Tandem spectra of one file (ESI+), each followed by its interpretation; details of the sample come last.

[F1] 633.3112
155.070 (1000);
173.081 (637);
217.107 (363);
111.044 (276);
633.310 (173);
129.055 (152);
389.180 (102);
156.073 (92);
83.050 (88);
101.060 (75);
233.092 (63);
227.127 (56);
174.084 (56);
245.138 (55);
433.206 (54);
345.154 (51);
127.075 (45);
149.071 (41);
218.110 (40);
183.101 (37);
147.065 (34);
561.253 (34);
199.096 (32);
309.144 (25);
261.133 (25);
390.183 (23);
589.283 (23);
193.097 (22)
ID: Tentative composition C30H49O14+. RT = 319 s

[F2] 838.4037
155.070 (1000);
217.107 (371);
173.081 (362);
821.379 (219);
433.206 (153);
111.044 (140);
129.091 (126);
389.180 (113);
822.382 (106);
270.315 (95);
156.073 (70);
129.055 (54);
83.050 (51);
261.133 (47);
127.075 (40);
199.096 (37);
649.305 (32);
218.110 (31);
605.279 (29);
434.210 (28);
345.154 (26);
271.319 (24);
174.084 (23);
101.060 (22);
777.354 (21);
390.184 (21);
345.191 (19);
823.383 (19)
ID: Neutral losses: NH3 to 821.379. Peaks explained: 821.379 C38H61O19+, 270.315 C18H40N+, 217.107 C10H17O5+, 173.081 C8H13O4+, 129.091 C7H13O2+, 111.044 C6H7O2+. Ion C38H64NO19+, likely [M+NH4]+ of C38H60O19; structure open. RT = 334 s

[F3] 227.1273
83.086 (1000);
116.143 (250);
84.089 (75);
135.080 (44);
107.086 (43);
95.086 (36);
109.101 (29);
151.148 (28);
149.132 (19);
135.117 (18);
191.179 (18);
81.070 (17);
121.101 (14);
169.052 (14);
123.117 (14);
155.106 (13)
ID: Peaks explained: 135.080 C9H11O+, 107.086 C8H11+, 83.086 C6H11+. Tentatively 1,6-Bis(acryloyloxy)hexane, C=CC(=O)OCCCCCCOC(=O)C=C (C12H18O4, [M+H]+). RT = 320 s.
Candidates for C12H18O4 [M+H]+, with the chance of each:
1,6-Bis(acryloyloxy)hexane, C=CC(=O)OCCCCCCOC(=O)C=C (0.62)
other (0.38)

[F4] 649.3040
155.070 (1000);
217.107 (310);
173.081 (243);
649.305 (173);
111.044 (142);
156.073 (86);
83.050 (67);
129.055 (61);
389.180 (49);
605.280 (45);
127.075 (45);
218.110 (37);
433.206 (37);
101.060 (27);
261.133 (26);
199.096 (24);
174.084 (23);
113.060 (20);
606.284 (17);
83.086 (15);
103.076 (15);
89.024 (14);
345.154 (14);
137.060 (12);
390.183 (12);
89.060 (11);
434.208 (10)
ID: Main product ions: 217.107 C10H17O5+, 173.081 C8H13O4+. Tentative composition C30H49O15+. RT = 330 s.
Candidates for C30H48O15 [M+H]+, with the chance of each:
O=C1CCCCC(=O)OCCOCCOC(=O)CCCCC(=O)OCCOCCOC(=O)CCCCC(=O)OCCOCCO1 (in silico) (0.22)
other (0.78)

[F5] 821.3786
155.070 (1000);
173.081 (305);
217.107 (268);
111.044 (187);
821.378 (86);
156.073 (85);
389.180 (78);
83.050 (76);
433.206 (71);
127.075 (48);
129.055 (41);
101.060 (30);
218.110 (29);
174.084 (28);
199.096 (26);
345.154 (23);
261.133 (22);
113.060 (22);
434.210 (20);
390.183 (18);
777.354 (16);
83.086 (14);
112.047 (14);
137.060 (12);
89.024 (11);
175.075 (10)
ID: Tentative composition C38H61O19+. RT = 328 s.
Candidates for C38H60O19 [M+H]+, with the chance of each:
O=C1CCCCC(=O)OCCOCCOC(=O)CCCCC(=O)OCCOC(=O)CCCCC(=O)OCCOCCOC(=O)CCCCC(=O)OCCOCCO1 (in silico) (0.18)
other (0.82)

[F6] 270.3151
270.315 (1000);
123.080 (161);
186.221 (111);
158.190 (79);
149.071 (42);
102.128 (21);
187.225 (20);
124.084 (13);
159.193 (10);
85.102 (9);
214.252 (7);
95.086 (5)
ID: Ion formula C18H40N+; adduct and structure open. RT = 320 s

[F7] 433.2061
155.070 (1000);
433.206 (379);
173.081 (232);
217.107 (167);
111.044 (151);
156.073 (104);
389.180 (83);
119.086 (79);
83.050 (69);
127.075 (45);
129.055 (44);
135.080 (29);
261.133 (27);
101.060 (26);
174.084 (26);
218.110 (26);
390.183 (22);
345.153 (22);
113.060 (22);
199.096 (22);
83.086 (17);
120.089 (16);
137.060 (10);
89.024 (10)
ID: Tentatively 1,4,7,14,17,20-hexaoxacyclohexacosane-8,13,21,26-tetrone, O=C1CCCCC(=O)OCCOCCOC(=O)CCCCC(=O)OCCOCCO1 (C20H32O10, [M+H]+). Class: Carboxylic acids and derivatives. RT = 320 s.
Candidates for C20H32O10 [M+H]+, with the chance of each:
1,4,7,14,17,20-hexaoxacyclohexacosane-8,13,21,26-tetrone, O=C1CCCCC(=O)OCCOCCOC(=O)CCCCC(=O)OCCOCCO1 (0.67)
other (0.33)

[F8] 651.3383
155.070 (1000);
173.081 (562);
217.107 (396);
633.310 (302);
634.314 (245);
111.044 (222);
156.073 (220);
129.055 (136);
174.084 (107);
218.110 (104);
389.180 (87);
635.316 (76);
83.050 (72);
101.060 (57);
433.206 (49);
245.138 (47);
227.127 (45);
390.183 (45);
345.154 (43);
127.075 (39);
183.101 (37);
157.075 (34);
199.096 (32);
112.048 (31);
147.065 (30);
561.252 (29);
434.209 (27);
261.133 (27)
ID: Neutral losses: NH3 to 634.314. Tentative composition C30H52NO14+. What was isolated is the M+1 isotope of that ion. RT = 319 s

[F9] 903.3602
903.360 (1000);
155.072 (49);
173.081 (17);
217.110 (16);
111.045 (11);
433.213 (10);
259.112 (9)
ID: Ion C40H64KO20+, likely [M+K]+ of C40H64O20; structure open. Another ion of the same compound would help confirm this. RT = 328 s

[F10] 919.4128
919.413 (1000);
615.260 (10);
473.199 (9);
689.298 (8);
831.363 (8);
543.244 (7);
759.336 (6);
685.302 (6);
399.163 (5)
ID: Ion C41H68NaO21+, likely [M+Na]+ of C41H68O21; structure open. Another ion of the same compound would help confirm this. RT = 314 s

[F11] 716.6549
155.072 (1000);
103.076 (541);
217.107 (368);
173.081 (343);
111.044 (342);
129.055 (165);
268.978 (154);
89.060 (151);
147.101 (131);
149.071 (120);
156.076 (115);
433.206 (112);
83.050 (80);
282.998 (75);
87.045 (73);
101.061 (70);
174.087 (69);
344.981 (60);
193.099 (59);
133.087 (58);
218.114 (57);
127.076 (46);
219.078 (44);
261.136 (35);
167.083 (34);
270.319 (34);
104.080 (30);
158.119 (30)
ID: Tentative composition C46H86NO4+. The call may need more than this one scan. RT = 337 s.
Candidates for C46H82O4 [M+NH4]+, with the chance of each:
CCCCCCCCCCCCCCCC(=O)OC(CO)COC1CCC2(C)C(=CCC3C2CCC2(C)C(C(C)CCCC(C)C)CCC32)C1 (0.20)
other (0.80)

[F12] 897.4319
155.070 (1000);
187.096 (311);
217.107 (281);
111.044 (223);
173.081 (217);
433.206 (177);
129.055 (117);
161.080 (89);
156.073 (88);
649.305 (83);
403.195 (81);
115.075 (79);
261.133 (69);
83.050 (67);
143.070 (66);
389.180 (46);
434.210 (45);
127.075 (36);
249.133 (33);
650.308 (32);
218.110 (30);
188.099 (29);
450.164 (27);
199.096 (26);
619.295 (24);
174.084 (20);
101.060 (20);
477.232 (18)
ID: Tentative composition C41H69O21+. Another ion of the same compound would help confirm this. RT = 315 s

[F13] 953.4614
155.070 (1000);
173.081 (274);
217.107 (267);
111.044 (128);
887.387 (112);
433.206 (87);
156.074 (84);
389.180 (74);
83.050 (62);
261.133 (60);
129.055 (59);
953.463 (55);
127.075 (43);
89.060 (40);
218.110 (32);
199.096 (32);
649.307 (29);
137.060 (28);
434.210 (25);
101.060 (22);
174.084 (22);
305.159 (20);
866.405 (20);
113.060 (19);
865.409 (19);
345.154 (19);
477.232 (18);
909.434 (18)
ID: Tentative composition C44H73O22+. Another ion of the same compound would help confirm this. RT = 331 s

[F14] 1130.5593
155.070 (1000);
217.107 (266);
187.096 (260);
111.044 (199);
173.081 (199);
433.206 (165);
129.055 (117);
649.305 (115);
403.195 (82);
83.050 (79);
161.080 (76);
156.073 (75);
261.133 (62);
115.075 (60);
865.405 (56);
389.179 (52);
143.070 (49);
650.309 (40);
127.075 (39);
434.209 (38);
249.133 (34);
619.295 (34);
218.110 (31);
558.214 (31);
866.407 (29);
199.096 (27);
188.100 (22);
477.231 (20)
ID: Tentative composition C51H88NO26+. RT = 339 s

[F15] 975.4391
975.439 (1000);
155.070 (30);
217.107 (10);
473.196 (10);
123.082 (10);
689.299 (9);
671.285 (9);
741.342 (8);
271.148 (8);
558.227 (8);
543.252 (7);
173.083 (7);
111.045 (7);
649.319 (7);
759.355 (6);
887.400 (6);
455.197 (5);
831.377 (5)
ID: Tentative composition C44H72NaO22+. Another ion of the same compound would help confirm this. RT = 337 s

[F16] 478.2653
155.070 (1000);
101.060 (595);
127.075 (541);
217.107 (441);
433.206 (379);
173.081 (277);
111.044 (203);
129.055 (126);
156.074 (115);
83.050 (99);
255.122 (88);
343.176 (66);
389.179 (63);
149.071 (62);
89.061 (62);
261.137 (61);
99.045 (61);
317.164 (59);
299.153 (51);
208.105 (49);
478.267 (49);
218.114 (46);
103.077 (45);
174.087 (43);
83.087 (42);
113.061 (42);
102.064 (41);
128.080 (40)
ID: Neutral losses: C2H7N to 433.206. Fragments with one fitting formula: 89.061 C4H9O2+. RT = 318 s

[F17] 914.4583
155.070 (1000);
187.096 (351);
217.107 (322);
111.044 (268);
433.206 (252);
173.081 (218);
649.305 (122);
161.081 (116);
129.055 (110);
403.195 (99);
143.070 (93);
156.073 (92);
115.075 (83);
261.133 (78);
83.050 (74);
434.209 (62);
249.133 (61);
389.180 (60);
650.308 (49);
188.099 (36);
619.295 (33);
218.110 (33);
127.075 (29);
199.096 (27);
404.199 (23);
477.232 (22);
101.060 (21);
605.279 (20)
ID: Ion C41H72NO21+, likely [M+NH4]+ of C41H68O21; structure open. RT = 314 s

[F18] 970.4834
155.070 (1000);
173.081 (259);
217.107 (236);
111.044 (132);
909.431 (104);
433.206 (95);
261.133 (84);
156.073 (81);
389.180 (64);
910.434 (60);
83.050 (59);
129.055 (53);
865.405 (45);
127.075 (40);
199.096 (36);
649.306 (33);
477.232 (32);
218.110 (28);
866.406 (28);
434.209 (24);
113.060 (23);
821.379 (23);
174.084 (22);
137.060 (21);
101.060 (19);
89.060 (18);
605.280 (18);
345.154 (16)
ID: Tentative composition C44H76NO22+. RT = 337 s

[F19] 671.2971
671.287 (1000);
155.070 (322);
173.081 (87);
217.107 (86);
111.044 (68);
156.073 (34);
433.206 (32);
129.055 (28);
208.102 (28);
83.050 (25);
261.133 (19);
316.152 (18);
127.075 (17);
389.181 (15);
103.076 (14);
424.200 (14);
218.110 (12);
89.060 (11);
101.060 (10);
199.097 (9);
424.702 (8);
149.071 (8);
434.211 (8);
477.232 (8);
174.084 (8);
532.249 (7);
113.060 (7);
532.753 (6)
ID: Ion C30H48NaO15+, likely [M+Na]+ of C30H48O15; structure open. Another ion of the same compound would help confirm this. RT = 333 s

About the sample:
Sample origin: Homo sapiens
Instrument: Q Exactive
Preparation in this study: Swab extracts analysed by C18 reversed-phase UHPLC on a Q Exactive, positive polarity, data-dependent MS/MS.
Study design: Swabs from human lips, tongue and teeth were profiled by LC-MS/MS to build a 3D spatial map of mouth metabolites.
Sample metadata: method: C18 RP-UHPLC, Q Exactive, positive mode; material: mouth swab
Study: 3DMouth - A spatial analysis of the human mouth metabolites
